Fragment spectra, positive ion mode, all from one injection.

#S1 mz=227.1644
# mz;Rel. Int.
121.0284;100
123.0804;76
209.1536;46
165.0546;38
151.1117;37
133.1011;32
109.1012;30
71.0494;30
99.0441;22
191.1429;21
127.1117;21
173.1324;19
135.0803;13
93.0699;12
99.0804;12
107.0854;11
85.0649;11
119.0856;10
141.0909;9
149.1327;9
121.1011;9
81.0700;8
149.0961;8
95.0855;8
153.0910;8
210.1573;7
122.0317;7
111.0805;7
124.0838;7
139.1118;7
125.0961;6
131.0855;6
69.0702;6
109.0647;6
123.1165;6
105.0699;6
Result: Likely formula C13H22O3 ([M+H]+, ion C13H23O3+). Eluted at 2.0 min.
Fragment ions: 69.0702 C5H9+ | 71.0494 C4H7O+ | 81.0700 C6H9+ | 85.0649 C5H9O+ | 93.0699 C7H9+ | 95.0855 C7H11+ | 99.0441 C5H7O2+ | 99.0804 C6H11O+ | 105.0699 C8H9+ | 107.0854 C8H11+ | 109.0647 C7H9O+ | 109.1012 C8H13+ | 111.0805 C7H11O+ | 119.0856 C9H11+ | 121.1011 C9H13+ | 123.0804 C8H11O+ | 123.1165 C9H15+ | 125.0961 C8H13O+ | 127.1117 C8H15O+ | 131.0855 C10H11+ loss of C3H12O3 | 133.1011 C10H13+ loss of C3H10O3 | 139.1118 C9H15O+ loss of C4H8O2 | 141.0909 C8H13O2+ loss of C5H10O | 149.0961 C10H13O+ loss of C3H10O2 | 149.1327 C11H17+ loss of C2H6O3 | 151.1117 C10H15O+ loss of C3H8O2 | 153.0910 C9H13O2+ loss of C4H10O | 173.1324 C13H17+ loss of 3 H2O | 191.1429 C13H19O+ loss of 2 H2O | 209.1536 C13H21O2+ loss of H2O

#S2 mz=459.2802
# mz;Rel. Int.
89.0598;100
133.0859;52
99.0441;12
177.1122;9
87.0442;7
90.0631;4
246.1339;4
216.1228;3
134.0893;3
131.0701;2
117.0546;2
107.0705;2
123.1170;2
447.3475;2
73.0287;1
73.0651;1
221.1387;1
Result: [M+H]+ of C20H42O11, probably decaethylene glycol, OCCOCCOCCOCCOCCOCCOCCOCCOCCOCCO. Likely class: Organooxygen compounds. Eluted at 2.0 min.
Fragment ions: 87.0442 C4H7O2+ | 89.0598 C4H9O2+ (*CCOCCO) | 99.0441 C5H7O2+ | 133.0859 C6H13O3+ (*CCOCCOCCO) | 177.1122 C8H17O4+ (*CCOCCOCCOCCO)
Structure candidates for C20H42O11 [M+H]+, most likely first: decaethylene glycol, OCCOCCOCCOCCOCCOCCOCCOCCOCCOCCO 0.77 | something else 0.23

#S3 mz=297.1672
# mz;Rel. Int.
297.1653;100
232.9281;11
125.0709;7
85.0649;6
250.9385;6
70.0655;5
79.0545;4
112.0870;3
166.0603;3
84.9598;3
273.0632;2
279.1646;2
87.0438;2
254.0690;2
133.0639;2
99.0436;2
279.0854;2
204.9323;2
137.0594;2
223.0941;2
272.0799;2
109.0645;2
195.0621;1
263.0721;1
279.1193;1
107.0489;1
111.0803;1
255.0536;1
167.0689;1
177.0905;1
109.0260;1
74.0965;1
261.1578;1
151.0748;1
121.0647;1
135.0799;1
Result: Fragments with one fitting formula: 87.0438 C4H7O2+, 79.0545 C6H7+, 74.0965 C4H12N+, 70.0655 C4H8N+. Often a marker: 70.0655 (proline immonium); isomers are possible. No confident formula. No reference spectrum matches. Eluted at 1.9 min.

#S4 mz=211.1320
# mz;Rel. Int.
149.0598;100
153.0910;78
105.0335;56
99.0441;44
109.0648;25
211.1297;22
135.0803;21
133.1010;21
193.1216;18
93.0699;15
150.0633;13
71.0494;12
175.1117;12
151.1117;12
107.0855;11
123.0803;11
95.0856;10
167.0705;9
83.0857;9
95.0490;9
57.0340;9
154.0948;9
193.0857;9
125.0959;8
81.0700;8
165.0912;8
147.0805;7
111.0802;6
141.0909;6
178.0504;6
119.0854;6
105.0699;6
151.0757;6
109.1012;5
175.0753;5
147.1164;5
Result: Likely formula C12H18O3 ([M+H]+, ion C12H19O3+). Eluted at 1.9 min.
Fragment ions: 57.0340 C3H5O+ | 71.0494 C4H7O+ | 81.0700 C6H9+ | 83.0857 C6H11+ | 93.0699 C7H9+ | 95.0490 C6H7O+ | 95.0856 C7H11+ | 99.0441 C5H7O2+ | 105.0335 C7H5O+ | 105.0699 C8H9+ | 107.0855 C8H11+ | 109.0648 C7H9O+ | 109.1012 C8H13+ | 111.0802 C7H11O+ | 119.0854 C9H11+ loss of C3H8O3 | 123.0803 C8H11O+ loss of C4H8O2 | 125.0959 C8H13O+ loss of C4H6O2 | 133.1010 C10H13+ loss of C2H6O3 | 135.0803 C9H11O+ loss of C3H8O2 | 141.0909 C8H13O2+ loss of C4H6O | 147.0805 C10H11O+ loss of C2H8O2 | 147.1164 C11H15+ loss of CH2O2 + H2O | 149.0598 C9H9O2+ loss of C3H10O | 151.0757 C9H11O2+ loss of C3H8O | 151.1117 C10H15O+ loss of C2H4O2 | 153.0910 C9H13O2+ loss of C3H6O | 165.0912 C10H13O2+ loss of C2H6O | 167.0705 C9H11O3+ loss of C3H8 | 175.1117 C12H15O+ loss of 2 H2O | 193.1216 C12H17O2+ loss of H2O

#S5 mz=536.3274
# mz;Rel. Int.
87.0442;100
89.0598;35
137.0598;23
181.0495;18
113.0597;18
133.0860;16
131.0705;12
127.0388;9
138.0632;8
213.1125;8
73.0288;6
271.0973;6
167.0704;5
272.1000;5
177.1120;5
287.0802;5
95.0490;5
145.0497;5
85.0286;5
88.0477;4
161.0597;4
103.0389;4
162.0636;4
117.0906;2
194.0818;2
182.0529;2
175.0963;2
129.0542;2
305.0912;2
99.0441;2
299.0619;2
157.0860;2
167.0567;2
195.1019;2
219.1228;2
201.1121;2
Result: Likely formula C22H46O13 ([M+NH4]+, ion C22H50NO13+). Eluted at 2.0 min.
Fragment ions: 73.0288 C3H5O2+ | 85.0286 C4H5O2+ | 87.0442 C4H7O2+ | 89.0598 C4H9O2+ | 95.0490 C6H7O+ | 103.0389 C4H7O3+ | 113.0597 C6H9O2+ | 127.0388 C6H7O3+ | 131.0705 C6H11O3+ | 133.0860 C6H13O3+ | 137.0598 C8H9O2+ | 145.0497 C6H9O4+ | 161.0597 C10H9O2+ | 167.0704 C9H11O3+ | 177.1120 C8H17O4+ | 181.0495 C9H9O4+ | 213.1125 C11H17O4+ | 271.0973 C16H15O4+

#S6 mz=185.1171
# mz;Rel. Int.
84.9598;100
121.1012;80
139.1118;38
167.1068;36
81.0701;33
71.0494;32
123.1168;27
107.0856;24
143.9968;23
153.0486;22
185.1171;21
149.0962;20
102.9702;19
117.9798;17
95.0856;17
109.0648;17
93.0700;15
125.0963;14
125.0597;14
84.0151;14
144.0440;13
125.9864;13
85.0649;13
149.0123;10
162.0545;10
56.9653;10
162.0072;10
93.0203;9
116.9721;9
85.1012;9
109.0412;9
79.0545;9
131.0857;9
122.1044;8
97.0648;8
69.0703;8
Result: Likely formula C10H16O3 ([M+H]+, ion C10H17O3+). Eluted at 2.0 min.
Fragment ions: 69.0703 C5H9+ | 71.0494 C4H7O+ | 79.0545 C6H7+ | 81.0701 C6H9+ | 85.0649 C5H9O+ | 85.1012 C6H13+ | 93.0700 C7H9+ loss of C3H8O3 | 95.0856 C7H11+ loss of C3H6O3 | 97.0648 C6H9O+ loss of C4H8O2 | 107.0856 C8H11+ loss of C2H6O3 | 109.0648 C7H9O+ loss of C3H8O2 | 121.1012 C9H13+ loss of CH2O2 + H2O | 123.1168 C9H15+ loss of CH2O3 | 125.0597 C7H9O2+ loss of C3H8O | 125.0963 C8H13O+ loss of C2H4O2 | 131.0857 C10H11+ loss of 3 H2O | 139.1118 C9H15O+ loss of CH2O2 | 149.0962 C10H13O+ loss of 2 H2O | 167.1068 C10H15O2+ loss of H2O | 185.1171 C10H17O3+ (precursor)

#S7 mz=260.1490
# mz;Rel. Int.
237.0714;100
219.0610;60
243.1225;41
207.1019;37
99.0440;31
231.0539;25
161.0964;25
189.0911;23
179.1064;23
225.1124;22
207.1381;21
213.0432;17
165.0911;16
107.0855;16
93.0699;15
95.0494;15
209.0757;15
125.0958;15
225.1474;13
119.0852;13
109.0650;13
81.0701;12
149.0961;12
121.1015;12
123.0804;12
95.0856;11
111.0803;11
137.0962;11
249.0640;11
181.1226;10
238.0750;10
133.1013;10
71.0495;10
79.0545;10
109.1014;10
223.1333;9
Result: Likely formula C12H18O5 ([M+NH4]+, ion C12H22NO5+). Eluted at 2.0 min.
Fragment ions: 71.0495 C4H7O+ | 79.0545 C6H7+ | 81.0701 C6H9+ | 93.0699 C7H9+ | 95.0494 C6H7O+ | 95.0856 C7H11+ | 99.0440 C5H7O2+ | 107.0855 C8H11+ | 109.0650 C7H9O+ | 109.1014 C8H13+ | 111.0803 C7H11O+ | 119.0852 C9H11+ | 121.1015 C9H13+ | 123.0804 C8H11O+ | 125.0958 C8H13O+ | 133.1013 C10H13+ | 137.0962 C9H13O+ | 149.0961 C10H13O+ | 161.0964 C11H13O+ loss of CH9NO4 | 165.0911 C10H13O2+ loss of C2H9NO3 | 179.1064 C11H15O2+ loss of CH7NO3 | 181.1226 C11H17O2+ loss of CH5NO3 | 189.0911 C12H13O2+ loss of H9NO3 | 207.1019 C12H15O3+ loss of 2 H2O + NH3 | 225.1124 C12H17O4+ loss of H2O + NH3 | 243.1225 C12H19O5+ loss of NH3

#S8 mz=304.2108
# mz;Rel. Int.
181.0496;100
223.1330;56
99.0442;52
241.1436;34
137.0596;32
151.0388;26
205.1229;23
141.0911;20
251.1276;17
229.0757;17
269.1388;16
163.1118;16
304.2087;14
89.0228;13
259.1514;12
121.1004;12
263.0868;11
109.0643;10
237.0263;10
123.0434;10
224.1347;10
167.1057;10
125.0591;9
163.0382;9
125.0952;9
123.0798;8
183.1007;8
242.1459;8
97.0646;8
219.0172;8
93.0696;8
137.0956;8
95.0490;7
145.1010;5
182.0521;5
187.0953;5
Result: Fragments with one fitting formula: 93.0696 C7H9+, 89.0228 C3H5O3+. No confident formula. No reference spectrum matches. Eluted at 1.9 min.

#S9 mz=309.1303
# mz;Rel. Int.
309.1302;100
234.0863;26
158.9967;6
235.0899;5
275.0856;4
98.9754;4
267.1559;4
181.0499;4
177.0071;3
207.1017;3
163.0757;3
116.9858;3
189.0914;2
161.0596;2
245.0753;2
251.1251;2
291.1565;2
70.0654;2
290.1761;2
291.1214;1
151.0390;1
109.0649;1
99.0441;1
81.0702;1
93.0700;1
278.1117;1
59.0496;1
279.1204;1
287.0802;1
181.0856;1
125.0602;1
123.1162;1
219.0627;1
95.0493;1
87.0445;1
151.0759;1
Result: Best ion formula, uncertain: C14H22NaO6+. Eluted at 2.0 min.
Fragment ions: 161.0596 C10H9O2+ | 163.0757 C10H11O2+ | 181.0499 C9H9O4+ | 189.0914 C12H13O2+ | 207.1017 C12H15O3+ | 234.0863 C11H15NaO4+• | 251.1251 C12H20NaO4+ loss of C2H2O2 | 291.1214 C14H20NaO5+ loss of H2O | 309.1302 C14H22NaO6+ (precursor)

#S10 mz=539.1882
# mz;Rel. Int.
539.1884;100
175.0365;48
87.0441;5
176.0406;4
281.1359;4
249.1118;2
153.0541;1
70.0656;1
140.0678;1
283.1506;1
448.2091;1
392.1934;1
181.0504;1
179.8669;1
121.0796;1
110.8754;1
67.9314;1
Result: Likely formula C27H32O10 ([M+Na]+, ion C27H32NaO10+). This ion alone may not settle the call. Eluted at 1.9 min.
Fragment ions: 87.0441 C4H7O2+ | 175.0365 C8H8NaO3+ | 249.1118 C14H17O4+ | 281.1359 C13H22NaO5+ | 539.1884 C27H32NaO10+ (precursor)

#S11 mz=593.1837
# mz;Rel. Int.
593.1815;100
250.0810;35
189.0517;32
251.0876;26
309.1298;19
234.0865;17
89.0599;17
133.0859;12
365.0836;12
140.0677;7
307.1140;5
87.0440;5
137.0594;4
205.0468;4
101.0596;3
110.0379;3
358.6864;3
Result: Likely formula C26H34O14 ([M+Na]+, ion C26H34NaO14+). Eluted at 2.0 min.
Fragment ions: 87.0440 C4H7O2+ | 89.0599 C4H9O2+ | 101.0596 C5H9O2+ | 133.0859 C6H13O3+ | 137.0594 C8H9O2+ | 189.0517 C9H10NaO3+ | 205.0468 C9H10NaO4+ | 234.0865 C11H15NaO4+• | 250.0810 C11H15NaO5+• | 307.1140 C14H20NaO6+ | 309.1298 C14H22NaO6+ | 365.0836 C15H18NaO9+ | 593.1815 C26H34NaO14+ (precursor)
Structure candidates for C26H34O14 [M+Na]+, most likely first: COc1cc(C(=O)OCC2OC(Oc3c(OC)cc(CC(O)CO)cc3OC)C(O)C(O)C2O)cc(OC)c1O (in silico) 0.13 | something else 0.87

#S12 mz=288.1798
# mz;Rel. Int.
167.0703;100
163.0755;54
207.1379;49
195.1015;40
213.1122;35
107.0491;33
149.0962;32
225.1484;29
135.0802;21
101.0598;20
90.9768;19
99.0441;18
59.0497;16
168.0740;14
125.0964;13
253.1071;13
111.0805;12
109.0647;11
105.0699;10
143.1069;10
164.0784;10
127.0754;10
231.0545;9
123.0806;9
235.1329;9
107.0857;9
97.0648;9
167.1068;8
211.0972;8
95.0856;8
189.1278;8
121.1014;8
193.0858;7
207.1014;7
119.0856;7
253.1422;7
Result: Likely formula C14H22O5 ([M+NH4]+, ion C14H26NO5+). Eluted at 2.0 min.
Fragment ions: 59.0497 C3H7O+ | 95.0856 C7H11+ | 97.0648 C6H9O+ | 99.0441 C5H7O2+ | 101.0598 C5H9O2+ | 105.0699 C8H9+ | 107.0491 C7H7O+ | 107.0857 C8H11+ | 109.0647 C7H9O+ | 111.0805 C7H11O+ | 119.0856 C9H11+ | 121.1014 C9H13+ | 123.0806 C8H11O+ | 125.0964 C8H13O+ | 127.0754 C7H11O2+ | 135.0802 C9H11O+ | 143.1069 C8H15O2+ | 149.0962 C10H13O+ | 167.1068 C10H15O2+ | 189.1278 C13H17O+ loss of CH9NO4 | 193.0858 C11H13O3+ loss of C3H13NO2 | 195.1015 C11H15O3+ loss of C3H11NO2 | 207.1014 C12H15O3+ loss of C2H11NO2 | 207.1379 C13H19O2+ loss of CH7NO3 | 211.0972 C11H15O4+ loss of C3H11NO | 213.1122 C11H17O4+ loss of C3H9NO | 225.1484 C13H21O3+ loss of CH5NO2 | 235.1329 C14H19O3+ loss of 2 H2O + NH3 | 253.1422 C14H21O4+ loss of H2O + NH3

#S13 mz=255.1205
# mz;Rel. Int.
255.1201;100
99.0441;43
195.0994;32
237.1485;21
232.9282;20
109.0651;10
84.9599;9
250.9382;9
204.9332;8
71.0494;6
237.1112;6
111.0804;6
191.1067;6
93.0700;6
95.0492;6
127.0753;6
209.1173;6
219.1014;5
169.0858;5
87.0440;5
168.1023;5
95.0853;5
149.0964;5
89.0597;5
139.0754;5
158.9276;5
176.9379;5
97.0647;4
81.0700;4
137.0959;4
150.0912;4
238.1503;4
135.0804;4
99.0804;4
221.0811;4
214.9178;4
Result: Mass differences fit H2O to 237.1112, C2H4O2 to 195.0994. Fragments with one fitting formula: 95.0853 C7H11+, 93.0700 C7H9+, 89.0597 C4H9O2+, 87.0440 C4H7O2+, 81.0700 C6H9+, 71.0494 C4H7O+. No confident formula. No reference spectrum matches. Eluted at 1.9 min.

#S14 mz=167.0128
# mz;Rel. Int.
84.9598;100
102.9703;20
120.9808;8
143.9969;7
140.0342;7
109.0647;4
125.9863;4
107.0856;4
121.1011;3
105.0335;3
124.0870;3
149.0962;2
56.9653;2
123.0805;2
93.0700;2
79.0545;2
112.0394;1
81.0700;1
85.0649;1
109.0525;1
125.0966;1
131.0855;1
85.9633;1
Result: Reads as inorganic or metal-containing ion. Eluted at 2.0 min.

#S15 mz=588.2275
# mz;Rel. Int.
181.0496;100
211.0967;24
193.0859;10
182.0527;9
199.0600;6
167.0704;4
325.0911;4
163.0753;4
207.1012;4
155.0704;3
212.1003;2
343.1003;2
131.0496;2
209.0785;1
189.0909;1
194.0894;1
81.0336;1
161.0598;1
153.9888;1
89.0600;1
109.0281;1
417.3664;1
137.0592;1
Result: Likely formula C26H34O14 ([M+NH4]+, ion C26H38NO14+). Eluted at 2.0 min.
Fragment ions: 163.0753 C10H11O2+ | 167.0704 C9H11O3+ | 181.0496 C9H9O4+ | 193.0859 C11H13O3+ | 199.0600 C9H11O5+ | 211.0967 C11H15O4+ | 325.0911 C15H17O8+

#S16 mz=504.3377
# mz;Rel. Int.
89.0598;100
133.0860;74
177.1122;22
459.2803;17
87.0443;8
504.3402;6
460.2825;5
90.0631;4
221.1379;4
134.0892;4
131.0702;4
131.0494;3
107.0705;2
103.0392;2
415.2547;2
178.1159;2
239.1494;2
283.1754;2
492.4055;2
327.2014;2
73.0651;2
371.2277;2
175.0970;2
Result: Tentatively CCOCCOCCOCCOCCOCCOCCOCCOCCOCCOCCO (C22H46O11, [M+NH4]+). Eluted at 2.0 min.
Fragment ions: 87.0443 C4H7O2+ | 89.0598 C4H9O2+ | 133.0860 C6H13O3+ | 177.1122 C8H17O4+ | 459.2803 C20H43O11+ loss of C2H7N | 504.3402 C22H50NO11+ (precursor)
Structure candidates for C22H46O11 [M+NH4]+, most likely first: CCOCCOCCOCCOCCOCCOCCOCCOCCOCCOCCO 0.64 | OCCOCCOCCOCCOCCCCOCCOCCOCCOCCOCCO 0.03 | something else 0.33

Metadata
Source: Homo sapiens
MS platform: Q Exactive
Study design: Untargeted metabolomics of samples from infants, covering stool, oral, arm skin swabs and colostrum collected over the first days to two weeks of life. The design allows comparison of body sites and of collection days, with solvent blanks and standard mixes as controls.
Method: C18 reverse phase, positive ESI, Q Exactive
Time: day 5
Material: arm skin swab
Extract: ethanol-water (9:1)
Keywords: SEED, untargeted metabolomics, fecal
Repository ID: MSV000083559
